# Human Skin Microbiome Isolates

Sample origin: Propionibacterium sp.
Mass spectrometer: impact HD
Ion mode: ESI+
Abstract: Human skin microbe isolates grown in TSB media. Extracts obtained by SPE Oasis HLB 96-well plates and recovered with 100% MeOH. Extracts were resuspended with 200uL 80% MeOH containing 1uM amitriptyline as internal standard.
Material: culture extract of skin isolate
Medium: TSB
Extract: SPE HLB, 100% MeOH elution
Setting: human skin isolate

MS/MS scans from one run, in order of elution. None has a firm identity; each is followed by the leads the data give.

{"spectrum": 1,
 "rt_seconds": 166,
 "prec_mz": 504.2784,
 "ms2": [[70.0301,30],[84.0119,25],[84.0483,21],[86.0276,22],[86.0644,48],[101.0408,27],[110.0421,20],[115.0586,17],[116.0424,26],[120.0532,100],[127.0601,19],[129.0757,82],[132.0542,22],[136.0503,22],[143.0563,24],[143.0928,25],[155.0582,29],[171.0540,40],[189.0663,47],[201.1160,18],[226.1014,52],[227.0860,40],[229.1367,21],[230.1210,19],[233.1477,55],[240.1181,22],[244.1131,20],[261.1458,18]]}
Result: By mass alone: 143.0928 C5H11N4O+.

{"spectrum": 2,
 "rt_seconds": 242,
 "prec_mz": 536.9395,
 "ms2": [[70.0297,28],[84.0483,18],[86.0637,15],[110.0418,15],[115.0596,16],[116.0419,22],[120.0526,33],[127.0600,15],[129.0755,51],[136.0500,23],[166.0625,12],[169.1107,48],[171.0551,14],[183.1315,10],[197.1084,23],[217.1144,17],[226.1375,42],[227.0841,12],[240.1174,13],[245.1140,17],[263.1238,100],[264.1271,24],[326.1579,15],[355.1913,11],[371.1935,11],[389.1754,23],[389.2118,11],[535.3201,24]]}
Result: By mass alone: 136.0500 C6H6N3O+.

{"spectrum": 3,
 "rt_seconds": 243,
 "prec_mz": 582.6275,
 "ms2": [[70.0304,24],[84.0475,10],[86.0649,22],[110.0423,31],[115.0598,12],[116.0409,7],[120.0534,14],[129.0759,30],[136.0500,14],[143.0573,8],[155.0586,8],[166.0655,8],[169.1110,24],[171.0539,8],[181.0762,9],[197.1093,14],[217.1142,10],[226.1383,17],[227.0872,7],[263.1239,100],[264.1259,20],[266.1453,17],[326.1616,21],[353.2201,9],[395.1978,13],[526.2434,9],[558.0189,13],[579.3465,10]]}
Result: By mass alone: 166.0655 C12H8N+.

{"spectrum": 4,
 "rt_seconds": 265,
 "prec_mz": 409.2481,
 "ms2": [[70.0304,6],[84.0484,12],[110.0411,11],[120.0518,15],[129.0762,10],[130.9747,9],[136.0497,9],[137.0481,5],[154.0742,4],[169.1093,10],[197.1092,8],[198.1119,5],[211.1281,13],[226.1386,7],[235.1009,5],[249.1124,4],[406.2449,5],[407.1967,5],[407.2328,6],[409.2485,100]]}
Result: Best ion formula, uncertain: C25H33N2O3+. A better scan would help confirm this.
